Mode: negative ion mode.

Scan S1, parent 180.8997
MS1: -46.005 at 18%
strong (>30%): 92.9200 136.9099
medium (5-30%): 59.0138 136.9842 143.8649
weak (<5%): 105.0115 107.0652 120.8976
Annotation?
Reads as inorganic or metal-containing ion. Estimated probability 0.80. Eluted at 477 s. Collision energy 30.

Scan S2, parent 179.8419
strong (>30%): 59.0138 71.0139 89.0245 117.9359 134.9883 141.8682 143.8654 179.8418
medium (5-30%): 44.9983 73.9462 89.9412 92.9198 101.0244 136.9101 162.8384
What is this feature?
Reads as inorganic or metal-containing ion. Estimated probability 0.80. The spectrum may be mixed. Eluted at 477 s. Collision energy 30.

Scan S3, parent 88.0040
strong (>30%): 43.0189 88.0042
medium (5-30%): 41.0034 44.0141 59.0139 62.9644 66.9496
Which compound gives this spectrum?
Neutral losses: CO2 to 44.0141. Fragments with one fitting formula: 41.0034 C2HO-. Eluted at 476 s. Collision energy 30.

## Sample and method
Source: Lacticaseibacillus casei
Mass spectrometer: Thermo Orbitrap Exploris 120
Sample metadata: genotype: evolved strain; time: 2 hours; dose: 1.5 mM; method: negative ion mode, reversed phase; material: bacterial cells; medium: MRS; treatment: hydrogen peroxide oxidative stress
Data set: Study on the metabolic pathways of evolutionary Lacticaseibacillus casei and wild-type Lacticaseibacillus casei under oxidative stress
